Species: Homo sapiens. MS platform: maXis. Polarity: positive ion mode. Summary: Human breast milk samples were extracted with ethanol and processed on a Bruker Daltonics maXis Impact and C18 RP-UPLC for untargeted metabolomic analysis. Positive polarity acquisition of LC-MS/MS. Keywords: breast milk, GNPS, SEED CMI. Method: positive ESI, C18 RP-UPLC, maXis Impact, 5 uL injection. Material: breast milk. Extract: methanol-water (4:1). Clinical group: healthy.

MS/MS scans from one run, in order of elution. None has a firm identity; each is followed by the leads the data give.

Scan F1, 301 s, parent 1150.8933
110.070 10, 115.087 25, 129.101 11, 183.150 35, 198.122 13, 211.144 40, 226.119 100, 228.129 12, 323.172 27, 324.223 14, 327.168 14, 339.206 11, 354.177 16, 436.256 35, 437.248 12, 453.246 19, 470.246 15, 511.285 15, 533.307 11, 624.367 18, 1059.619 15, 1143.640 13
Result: Fragments with one fitting formula: 115.087 C5H11N2O+. Formula: undetermined. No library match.

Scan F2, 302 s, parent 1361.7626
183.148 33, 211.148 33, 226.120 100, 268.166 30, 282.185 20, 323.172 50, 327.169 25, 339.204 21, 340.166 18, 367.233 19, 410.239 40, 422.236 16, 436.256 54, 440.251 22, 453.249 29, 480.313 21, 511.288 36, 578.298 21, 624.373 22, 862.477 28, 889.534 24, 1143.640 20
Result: Formula: undetermined. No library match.

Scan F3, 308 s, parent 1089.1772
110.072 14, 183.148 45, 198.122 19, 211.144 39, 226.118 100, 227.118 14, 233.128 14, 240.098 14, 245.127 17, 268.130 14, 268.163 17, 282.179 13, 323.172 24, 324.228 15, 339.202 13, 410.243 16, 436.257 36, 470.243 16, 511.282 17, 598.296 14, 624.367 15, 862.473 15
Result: Formula: undetermined. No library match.

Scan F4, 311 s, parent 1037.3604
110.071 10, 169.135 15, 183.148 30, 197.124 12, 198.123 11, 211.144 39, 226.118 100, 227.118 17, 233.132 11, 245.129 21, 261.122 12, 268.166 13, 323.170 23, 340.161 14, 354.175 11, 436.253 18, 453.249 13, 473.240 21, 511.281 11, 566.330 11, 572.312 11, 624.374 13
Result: Fragments with one fitting formula: 110.071 C5H8N3+. Formula: undetermined. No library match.

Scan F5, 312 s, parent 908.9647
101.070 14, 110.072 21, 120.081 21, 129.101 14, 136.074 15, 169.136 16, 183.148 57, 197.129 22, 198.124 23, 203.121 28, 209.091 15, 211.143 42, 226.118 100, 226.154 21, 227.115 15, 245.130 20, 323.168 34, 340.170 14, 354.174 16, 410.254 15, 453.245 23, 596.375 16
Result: Fragments with one fitting formula: 120.081 C8H10N+, 101.070 C4H9N2O+. Possible markers: 120.081 (phenylalanine immonium). Formula: undetermined. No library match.

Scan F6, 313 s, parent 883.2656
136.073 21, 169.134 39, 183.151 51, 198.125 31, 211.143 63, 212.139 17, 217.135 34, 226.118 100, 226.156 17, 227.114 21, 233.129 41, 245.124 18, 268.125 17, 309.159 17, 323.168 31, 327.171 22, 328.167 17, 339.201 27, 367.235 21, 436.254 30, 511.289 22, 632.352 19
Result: Fragments with one fitting formula: 169.134 C9H17N2O+. Formula: undetermined. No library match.

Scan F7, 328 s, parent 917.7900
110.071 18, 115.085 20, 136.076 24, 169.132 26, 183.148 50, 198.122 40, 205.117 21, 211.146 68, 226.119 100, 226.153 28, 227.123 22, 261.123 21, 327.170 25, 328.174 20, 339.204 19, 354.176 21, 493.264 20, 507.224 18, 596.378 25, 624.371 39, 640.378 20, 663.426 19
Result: Fragments with one fitting formula: 136.076 C8H10NO+, 110.071 C5H8N3+. Possible markers: 136.076 (tyrosine immonium), 110.071 (histidine immonium). Formula: undetermined. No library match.

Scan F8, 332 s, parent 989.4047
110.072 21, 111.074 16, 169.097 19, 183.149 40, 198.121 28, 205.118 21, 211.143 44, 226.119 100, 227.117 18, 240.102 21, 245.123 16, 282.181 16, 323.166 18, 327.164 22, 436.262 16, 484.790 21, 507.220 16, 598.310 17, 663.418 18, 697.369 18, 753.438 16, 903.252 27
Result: Formula: undetermined. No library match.

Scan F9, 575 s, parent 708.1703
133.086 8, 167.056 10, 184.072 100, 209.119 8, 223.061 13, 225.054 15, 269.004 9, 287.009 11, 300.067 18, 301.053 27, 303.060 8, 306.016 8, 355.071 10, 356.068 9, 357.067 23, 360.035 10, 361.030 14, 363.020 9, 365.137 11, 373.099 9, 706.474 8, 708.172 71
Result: Fragments with one fitting formula: 133.086 C6H13O3+. Formula: undetermined. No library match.

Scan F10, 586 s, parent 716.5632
149.130 11, 175.183 7, 211.207 7, 239.233 7, 252.266 25, 264.268 100 [C18H34N+], 265.270 26, 272.264 7, 273.197 6, 282.279 8 [C18H36NO+], 291.219 6, 338.275 6, 339.287 6, 506.502 13, 518.491 20 [C34H64NO2+], 519.496 8, 536.500 13, 575.500 36 [C37H67O4+], 576.506 20, 577.517 10 [C37H69O4+], 579.541 7, 627.349 7
Result: Likely the lipid HexCer 34:1;O3 (C40H77NO9, [M+H]+). A better scan would help confirm this.
